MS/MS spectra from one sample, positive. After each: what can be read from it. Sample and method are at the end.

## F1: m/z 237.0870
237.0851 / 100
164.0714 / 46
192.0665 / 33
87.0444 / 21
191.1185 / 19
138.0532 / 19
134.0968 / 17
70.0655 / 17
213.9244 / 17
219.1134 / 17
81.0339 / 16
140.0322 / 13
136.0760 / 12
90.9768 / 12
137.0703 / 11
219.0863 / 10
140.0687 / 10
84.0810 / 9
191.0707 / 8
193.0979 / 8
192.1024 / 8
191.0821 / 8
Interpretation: Mass differences fit CO2 to 193.0979, CH3NO to 192.0665, CH2O2 to 191.0821. Small ions: 134.0968 C9H12N+, 87.0444 C4H7O2+, 84.0810 C5H10N+, 81.0339 C5H5O+, 70.0655 C4H8N+. Commonly read as 84.0810 (lysine or pipecolate immonium), 70.0655 (proline immonium), though other structures fit. Collision energy 30.

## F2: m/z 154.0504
154.0506 / 100 [precursor]
126.0555 / 56 [C6H8NO2+ (CO lost)]
136.0398 / 17 [C7H6NO2+ (H2O lost)]
136.0763 / 13
108.0812 / 11
126.0919 / 10
112.0761 / 7
62.0905 / 5
111.0319 / 5
108.0448 / 4 [C6H6NO+ (CH2O2 lost)]
95.0607 / 4
81.0450 / 4
86.0603 / 4
110.0604 / 3 [C6H8NO+ (CO2 lost)]
94.0654 / 3
98.0604 / 3 [C5H8NO+ (C2O2 lost)]
82.0654 / 2 [C5H8N+ (C2O3 lost)]
70.0654 / 2 [C4H8N+ (C3O3 lost)]
84.0811 / 2
69.0338 / 2 [C4H5O+ (C3H3NO2 lost)]
Interpretation: C7H8NO3+; most likely C7H7NO3 as [M+H]+. No structure assigned. Confidence 0.75. Collision energy 40.
Chance of each structure for C7H7NO3 [M+H]+: 5-Aminosalicylic acid, Nc1ccc(O)c(C(=O)O)c1: 0.10; other: 0.90

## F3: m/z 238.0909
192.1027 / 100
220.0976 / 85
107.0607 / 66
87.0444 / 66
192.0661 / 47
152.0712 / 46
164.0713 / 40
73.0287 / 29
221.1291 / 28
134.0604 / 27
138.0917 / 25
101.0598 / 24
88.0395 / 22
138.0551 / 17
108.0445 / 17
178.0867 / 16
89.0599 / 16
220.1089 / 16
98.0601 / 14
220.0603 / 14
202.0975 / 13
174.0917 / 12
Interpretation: Small ions: 152.0712 C8H10NO2+, 138.0917 C8H12NO+, 134.0604 C8H8NO+, 101.0598 C5H9O2+, 89.0599 C4H9O2+, 88.0395 C3H6NO2+, 87.0444 C4H7O2+, 73.0287 C3H5O2+. Commonly read as 89.0599 (polyethylene glycol unit), though other structures fit. Collision energy 30.

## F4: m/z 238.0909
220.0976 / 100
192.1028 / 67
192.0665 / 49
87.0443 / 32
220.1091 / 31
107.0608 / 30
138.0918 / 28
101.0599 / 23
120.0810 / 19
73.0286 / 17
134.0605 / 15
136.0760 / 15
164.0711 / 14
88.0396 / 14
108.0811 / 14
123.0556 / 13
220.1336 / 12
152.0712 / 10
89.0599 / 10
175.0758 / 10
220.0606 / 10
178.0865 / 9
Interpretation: Small ions: 152.0712 C8H10NO2+, 138.0918 C8H12NO+, 136.0760 C8H10NO+, 134.0605 C8H8NO+, 120.0810 C8H10N+, 108.0811 C7H10N+, 101.0599 C5H9O2+, 89.0599 C4H9O2+, 88.0396 C3H6NO2+, 87.0443 C4H7O2+, 73.0286 C3H5O2+. Commonly read as 120.0810 (phenylalanine immonium), though other structures fit. Collision energy 30.

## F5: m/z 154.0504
154.0505 / 100 [precursor]
126.0554 / 45 [C6H8NO2+ (CO lost)]
136.0763 / 16
136.0399 / 14 [C7H6NO2+ (H2O lost)]
126.0918 / 12
108.0812 / 10
112.0760 / 7
86.0603 / 7
111.0318 / 5 [C5H5NO2+•]
62.0905 / 5
94.0654 / 4
108.0448 / 4 [C6H6NO+ (CH2O2 lost)]
95.0607 / 4
81.0451 / 4
84.0811 / 3
69.0338 / 3 [C4H5O+ (C3H3NO2 lost)]
110.0604 / 3 [C6H8NO+ (CO2 lost)]
98.0604 / 3 [C5H8NO+ (C2O2 lost)]
80.0498 / 3 [C5H6N+ (C2H2O3 lost)]
70.0654 / 2 [C4H8N+ (C3O3 lost)]
109.0652 / 2
44.0497 / 2
Interpretation: C7H8NO3+; most likely C7H7NO3 as [M+H]+. No structure assigned. Confidence 0.75. Collision energy 40.
Chance of each structure for C7H7NO3 [M+H]+: 5-Aminosalicylic acid, Nc1ccc(O)c(C(=O)O)c1: 0.10; other: 0.90

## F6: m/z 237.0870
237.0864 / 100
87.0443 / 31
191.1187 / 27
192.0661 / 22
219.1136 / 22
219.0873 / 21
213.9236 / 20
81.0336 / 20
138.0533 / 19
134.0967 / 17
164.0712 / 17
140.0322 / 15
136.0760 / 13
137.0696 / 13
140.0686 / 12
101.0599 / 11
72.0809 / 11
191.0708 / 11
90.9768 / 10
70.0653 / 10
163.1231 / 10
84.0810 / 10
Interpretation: Mass differences fit CH3NO to 192.0661. Small ions: 101.0599 C5H9O2+, 87.0443 C4H7O2+, 84.0810 C5H10N+, 81.0336 C5H5O+, 72.0809 C4H10N+, 70.0653 C4H8N+. Commonly read as 84.0810 (lysine or pipecolate immonium), 70.0653 (proline immonium), though other structures fit. Collision energy 30.

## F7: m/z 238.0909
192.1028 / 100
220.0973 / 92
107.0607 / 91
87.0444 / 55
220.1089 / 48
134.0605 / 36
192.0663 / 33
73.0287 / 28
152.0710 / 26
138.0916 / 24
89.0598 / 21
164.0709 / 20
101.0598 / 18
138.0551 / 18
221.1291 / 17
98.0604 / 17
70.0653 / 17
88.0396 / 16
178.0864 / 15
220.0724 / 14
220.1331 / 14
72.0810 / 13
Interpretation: Small ions: 134.0605 C8H8NO+, 101.0598 C5H9O2+, 98.0604 C5H8NO+, 89.0598 C4H9O2+, 88.0396 C3H6NO2+, 87.0444 C4H7O2+, 73.0287 C3H5O2+, 72.0810 C4H10N+, 70.0653 C4H8N+. Commonly read as 89.0598 (polyethylene glycol unit), 70.0653 (proline immonium), though other structures fit. Collision energy 30.

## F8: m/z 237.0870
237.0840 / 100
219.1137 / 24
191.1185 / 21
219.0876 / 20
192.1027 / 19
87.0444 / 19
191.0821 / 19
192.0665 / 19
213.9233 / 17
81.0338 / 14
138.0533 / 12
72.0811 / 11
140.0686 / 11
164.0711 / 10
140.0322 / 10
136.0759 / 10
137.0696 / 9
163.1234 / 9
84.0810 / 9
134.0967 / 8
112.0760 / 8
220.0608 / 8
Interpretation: Mass differences fit NH3 to 220.0608, CH3NO to 192.0665, CH2O2 to 191.0821. Small ions: 112.0760 C6H10NO+, 87.0444 C4H7O2+, 84.0810 C5H10N+, 81.0338 C5H5O+, 72.0811 C4H10N+. Commonly read as 84.0810 (lysine or pipecolate immonium), though other structures fit. Collision energy 30.

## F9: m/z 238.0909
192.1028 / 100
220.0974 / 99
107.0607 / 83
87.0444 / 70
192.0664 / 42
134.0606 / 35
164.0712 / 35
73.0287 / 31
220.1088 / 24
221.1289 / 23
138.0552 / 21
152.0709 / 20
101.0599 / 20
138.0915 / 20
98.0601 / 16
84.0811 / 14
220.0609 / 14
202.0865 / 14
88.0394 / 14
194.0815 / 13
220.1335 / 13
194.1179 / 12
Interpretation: Small ions: 101.0599 C5H9O2+, 88.0394 C3H6NO2+, 87.0444 C4H7O2+, 84.0811 C5H10N+, 73.0287 C3H5O2+. Collision energy 30.

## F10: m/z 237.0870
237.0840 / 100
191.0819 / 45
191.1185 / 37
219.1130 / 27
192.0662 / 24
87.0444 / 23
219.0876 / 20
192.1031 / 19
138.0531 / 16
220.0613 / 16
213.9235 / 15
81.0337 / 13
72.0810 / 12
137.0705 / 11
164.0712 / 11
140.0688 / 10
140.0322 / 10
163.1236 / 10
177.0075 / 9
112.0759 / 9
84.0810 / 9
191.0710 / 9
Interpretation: Mass differences fit NH3 to 220.0613, CH3NO to 192.0662, CH2O2 to 191.0819. Small ions: 112.0759 C6H10NO+, 87.0444 C4H7O2+, 84.0810 C5H10N+, 81.0337 C5H5O+, 72.0810 C4H10N+. Commonly read as 84.0810 (lysine or pipecolate immonium), though other structures fit. Collision energy 30.

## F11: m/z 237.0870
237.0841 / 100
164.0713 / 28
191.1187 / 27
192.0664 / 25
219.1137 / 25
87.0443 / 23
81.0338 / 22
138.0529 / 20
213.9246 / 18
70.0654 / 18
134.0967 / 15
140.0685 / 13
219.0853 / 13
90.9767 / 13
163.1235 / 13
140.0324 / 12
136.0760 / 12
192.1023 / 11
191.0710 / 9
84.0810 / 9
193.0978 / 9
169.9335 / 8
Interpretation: Mass differences fit CO2 to 193.0978, CH3NO to 192.0664. Small ions: 136.0760 C8H10NO+, 87.0443 C4H7O2+, 84.0810 C5H10N+, 81.0338 C5H5O+, 70.0654 C4H8N+. Commonly read as 136.0760 (tyrosine immonium), 84.0810 (lysine or pipecolate immonium), 70.0654 (proline immonium), though other structures fit. Collision energy 30.

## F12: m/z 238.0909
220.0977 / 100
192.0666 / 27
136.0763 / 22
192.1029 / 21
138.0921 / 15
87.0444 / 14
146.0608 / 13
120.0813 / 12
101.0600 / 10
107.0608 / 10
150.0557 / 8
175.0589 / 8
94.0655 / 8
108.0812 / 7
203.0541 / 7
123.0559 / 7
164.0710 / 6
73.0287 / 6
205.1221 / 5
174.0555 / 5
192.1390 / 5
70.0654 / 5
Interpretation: Small ions: 138.0921 C8H12NO+, 136.0763 C8H10NO+, 120.0813 C8H10N+, 108.0812 C7H10N+, 101.0600 C5H9O2+, 94.0655 C6H8N+, 87.0444 C4H7O2+, 73.0287 C3H5O2+. Commonly read as 136.0763 (tyrosine immonium), though other structures fit. Collision energy 30.

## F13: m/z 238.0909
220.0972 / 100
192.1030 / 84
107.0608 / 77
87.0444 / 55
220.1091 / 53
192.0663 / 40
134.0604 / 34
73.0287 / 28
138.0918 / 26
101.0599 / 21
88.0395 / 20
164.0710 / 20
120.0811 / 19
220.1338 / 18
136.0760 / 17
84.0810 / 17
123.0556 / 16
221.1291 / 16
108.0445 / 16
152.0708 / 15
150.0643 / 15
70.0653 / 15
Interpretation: Small ions: 138.0918 C8H12NO+, 136.0760 C8H10NO+, 134.0604 C8H8NO+, 120.0811 C8H10N+, 108.0445 C6H6NO+, 101.0599 C5H9O2+, 88.0395 C3H6NO2+, 87.0444 C4H7O2+, 84.0810 C5H10N+, 73.0287 C3H5O2+, 70.0653 C4H8N+. Commonly read as 136.0760 (tyrosine immonium), 120.0811 (phenylalanine immonium), 84.0810 (lysine or pipecolate immonium), though other structures fit. Collision energy 30.

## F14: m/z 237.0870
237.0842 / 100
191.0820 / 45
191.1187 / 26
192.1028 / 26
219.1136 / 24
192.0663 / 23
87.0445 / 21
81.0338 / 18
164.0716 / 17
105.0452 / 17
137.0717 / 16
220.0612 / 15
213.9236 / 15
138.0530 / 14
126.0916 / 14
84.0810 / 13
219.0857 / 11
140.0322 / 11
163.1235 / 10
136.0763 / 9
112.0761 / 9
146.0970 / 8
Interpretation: Mass differences fit NH3 to 220.0612, CH3NO to 192.0663, CH2O2 to 191.0820, C5H8O4 to 105.0452. Small ions: 137.0717 C7H9N2O+, 136.0763 C8H10NO+, 126.0916 C7H12NO+, 112.0761 C6H10NO+, 105.0452 C6H5N2+, 87.0445 C4H7O2+, 84.0810 C5H10N+, 81.0338 C5H5O+. Commonly read as 136.0763 (tyrosine immonium), 84.0810 (lysine or pipecolate immonium), though other structures fit. Collision energy 30.

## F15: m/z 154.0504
154.0505 / 100 [precursor]
126.0554 / 39 [C6H8NO2+ (CO lost)]
136.0762 / 18
136.0398 / 17 [C7H6NO2+ (H2O lost)]
126.0919 / 14
108.0812 / 11
86.0603 / 11
112.0761 / 10
95.0606 / 7
108.0448 / 6 [C6H6NO+ (CH2O2 lost)]
94.0655 / 5
110.0604 / 5 [C6H8NO+ (CO2 lost)]
84.0810 / 5
62.0904 / 5
111.0320 / 5 [C5H5NO2+•]
82.0653 / 4 [C5H8N+ (C2O3 lost)]
81.0451 / 4
98.0603 / 3 [C5H8NO+ (C2O2 lost)]
122.0718 / 3
112.0873 / 3
69.0338 / 3 [C4H5O+ (C3H3NO2 lost)]
84.0447 / 2 [C4H6NO+ (C3H2O2 lost)]
Interpretation: C7H8NO3+; most likely C7H7NO3 as [M+H]+. No structure assigned. Confidence 0.77. Collision energy 40.
Chance of each structure for C7H7NO3 [M+H]+: 5-Aminosalicylic acid, Nc1ccc(O)c(C(=O)O)c1: 0.11; other: 0.89

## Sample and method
Acquired on: Thermo Orbitrap Exploris 480
Study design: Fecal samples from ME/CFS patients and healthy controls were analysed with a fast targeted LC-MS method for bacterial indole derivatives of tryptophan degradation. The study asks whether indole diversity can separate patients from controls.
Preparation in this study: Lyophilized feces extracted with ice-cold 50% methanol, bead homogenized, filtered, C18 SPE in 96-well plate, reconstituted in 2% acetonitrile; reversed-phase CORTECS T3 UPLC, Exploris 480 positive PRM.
Clinical group: ME/CFS patient
Material: feces
Extract: 50% methanol, C18 solid phase extraction
This injection: sample source: Fecal sample
Data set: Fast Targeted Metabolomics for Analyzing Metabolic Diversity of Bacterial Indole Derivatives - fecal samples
